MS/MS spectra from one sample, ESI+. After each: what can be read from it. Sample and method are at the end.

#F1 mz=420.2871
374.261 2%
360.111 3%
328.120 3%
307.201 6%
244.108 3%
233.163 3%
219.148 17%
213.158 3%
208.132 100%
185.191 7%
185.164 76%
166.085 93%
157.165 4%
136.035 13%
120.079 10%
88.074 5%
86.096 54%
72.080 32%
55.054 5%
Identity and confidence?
Fragments with one fitting formula: 86.096 C5H12N+, 72.080 C4H10N+, 55.054 C4H7+. Candidate ion formulas, none certain: C23H38N3O4+ (80% of fragment height). RT 4.9 min.

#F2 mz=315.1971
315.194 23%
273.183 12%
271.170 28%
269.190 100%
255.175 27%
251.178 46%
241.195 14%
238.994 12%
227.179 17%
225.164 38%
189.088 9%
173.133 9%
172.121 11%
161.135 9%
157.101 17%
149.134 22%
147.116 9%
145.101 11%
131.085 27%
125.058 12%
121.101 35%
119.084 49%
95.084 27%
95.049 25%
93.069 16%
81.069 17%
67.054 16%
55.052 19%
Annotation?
C20H27O3+; most likely C20H26O3 as [M+H]+. No structure assigned. RT 5.0 min.
Structure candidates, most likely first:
7beta,18-Dihydroxykaurenolide, C=C1CC23CC1CCC2C1(C)CCCC2(CO)C(=O)OC(C21)C3O as [M+H-H2O]+: 7%
Momilactone A, C=CC1(C)CCC2C(=CC3OC(=O)C4(C)C(=O)CCC2(C)C34)C1 as [M+H]+: 4%
other: 89%
Peak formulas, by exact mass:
67.054 C5H7+
81.069 C6H9+
93.069 C7H9+
95.049 C6H7O+
95.084 C7H11+
119.084 C9H11+ (C11H16O3 lost)
121.101 C9H13+ (C11H14O3 lost)
125.058 C7H9O2+ (C13H18O lost)
131.085 C10H11+ (C10H16O3 lost)
145.101 C11H13+ (C9H14O3 lost)
147.116 C11H15+ (C9H12O3 lost)
157.101 C12H13+ (C8H14O3 lost)
241.195 C18H25+ (C2H2O3 lost)
251.178 C19H23+ (CH2O2 + H2O lost)
273.183 C18H25O2+ (C2H2O lost)
315.194 precursor

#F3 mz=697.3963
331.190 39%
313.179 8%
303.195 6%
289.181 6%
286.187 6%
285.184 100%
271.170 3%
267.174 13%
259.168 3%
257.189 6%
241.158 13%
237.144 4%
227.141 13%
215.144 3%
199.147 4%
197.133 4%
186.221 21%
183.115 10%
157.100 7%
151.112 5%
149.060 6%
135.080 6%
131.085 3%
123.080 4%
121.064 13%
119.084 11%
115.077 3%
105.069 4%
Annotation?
Fragments with one fitting formula: 157.100 C12H13+, 135.080 C9H11O+, 119.084 C9H11+. RT 5.2 min.

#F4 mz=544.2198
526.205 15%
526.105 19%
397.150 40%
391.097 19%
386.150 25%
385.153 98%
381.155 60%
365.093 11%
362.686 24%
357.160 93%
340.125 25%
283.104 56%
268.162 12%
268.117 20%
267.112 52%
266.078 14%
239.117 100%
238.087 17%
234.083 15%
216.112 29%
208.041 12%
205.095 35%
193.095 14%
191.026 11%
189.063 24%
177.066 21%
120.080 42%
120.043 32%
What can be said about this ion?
Neutral losses: H2O to 526.205. Fragments with one fitting formula: 120.080 C8H10N+. RT 4.9 min.

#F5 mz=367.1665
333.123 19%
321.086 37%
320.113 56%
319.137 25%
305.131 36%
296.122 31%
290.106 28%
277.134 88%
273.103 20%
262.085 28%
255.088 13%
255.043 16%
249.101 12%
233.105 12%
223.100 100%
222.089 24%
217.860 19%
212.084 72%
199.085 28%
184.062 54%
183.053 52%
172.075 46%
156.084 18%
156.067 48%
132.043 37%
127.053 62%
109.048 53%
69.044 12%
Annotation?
Fragments with one fitting formula: 127.053 C10H7+, 109.048 C3H9O4+, 69.044 C3H5N2+. RT 5.0 min.

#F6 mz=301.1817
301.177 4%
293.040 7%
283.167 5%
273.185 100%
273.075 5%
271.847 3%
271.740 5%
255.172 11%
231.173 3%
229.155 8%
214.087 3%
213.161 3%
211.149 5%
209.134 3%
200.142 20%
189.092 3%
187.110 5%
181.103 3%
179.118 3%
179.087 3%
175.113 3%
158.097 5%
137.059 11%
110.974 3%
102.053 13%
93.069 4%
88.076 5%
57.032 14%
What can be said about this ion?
Ion formula C19H25O3+; adduct and structure open. This scan alone may not settle the call. RT 4.9 min.

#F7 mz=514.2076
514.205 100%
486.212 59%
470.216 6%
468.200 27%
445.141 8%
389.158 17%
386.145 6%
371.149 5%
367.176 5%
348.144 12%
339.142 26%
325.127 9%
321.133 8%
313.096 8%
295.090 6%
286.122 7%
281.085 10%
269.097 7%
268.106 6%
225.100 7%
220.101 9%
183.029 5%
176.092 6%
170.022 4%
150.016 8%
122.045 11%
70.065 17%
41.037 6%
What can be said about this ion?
C26H29N5NaO5+; most likely C26H29N5O5 as [M+Na]+. No structure assigned. Class: Carboxylic acids and derivatives. This ion alone may not settle the call. RT 5.0 min.
Peak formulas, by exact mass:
41.037 C3H5+
70.065 C4H8N+
176.092 C8H10N5+
268.106 C15H14N3O2+
286.122 C20H16NO+
468.200 C25H27N5NaO3+ (CH2O2 lost)
470.216 C25H29N5NaO3+ (CO2 lost)
514.205 precursor

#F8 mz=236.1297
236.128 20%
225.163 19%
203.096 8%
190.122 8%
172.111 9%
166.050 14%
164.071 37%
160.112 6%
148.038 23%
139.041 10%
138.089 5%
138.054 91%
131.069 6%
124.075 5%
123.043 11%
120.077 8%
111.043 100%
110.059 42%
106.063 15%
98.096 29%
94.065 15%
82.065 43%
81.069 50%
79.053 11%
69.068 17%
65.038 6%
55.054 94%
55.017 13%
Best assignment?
C13H18NO3+; most likely C13H17NO3 as [M+H]+. No structure assigned. RT 5.0 min.
Peak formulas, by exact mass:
55.017 C3H3O+ (C10H15NO2 lost)
55.054 C4H7+ (C9H11NO3 lost)
65.038 C5H5+ (C8H13NO3 lost)
79.053 C6H7+ (C7H11NO3 lost)
81.069 C6H9+ (C7H9NO3 lost)
82.065 C5H8N+ (C8H10O3 lost)
94.065 C6H8N+ (C7H10O3 lost)
98.096 C6H12N+ (C7H6O3 lost)
110.059 C6H8NO+ (C7H10O2 lost)
111.043 C6H7O2+ (C7H11NO lost)
123.043 C7H7O2+ (C6H11NO lost)
124.075 C7H10NO+ (C6H8O2 lost)
131.069 C6H11O3+ (C7H7N lost)
138.054 C7H8NO2+ (C6H10O lost)
148.038 C8H6NO2+ (C5H12O lost)
172.111 C12H14N+ (CH2O2 + H2O lost)
190.122 C12H16NO+ (CH2O2 lost)
236.128 precursor

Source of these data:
Source: Aspergillus parvulus
MS platform: 6545 Q-TOF LC/MS
Study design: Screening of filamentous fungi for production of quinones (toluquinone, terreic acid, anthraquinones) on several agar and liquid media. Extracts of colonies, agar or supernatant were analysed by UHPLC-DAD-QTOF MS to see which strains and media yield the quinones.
Medium: malt extract autolysate agar (Oxoid)
Setting: agar plate screening
Strain: IBT 22039
Title: Production of fungal quinones - problems and prospects MS data
Repository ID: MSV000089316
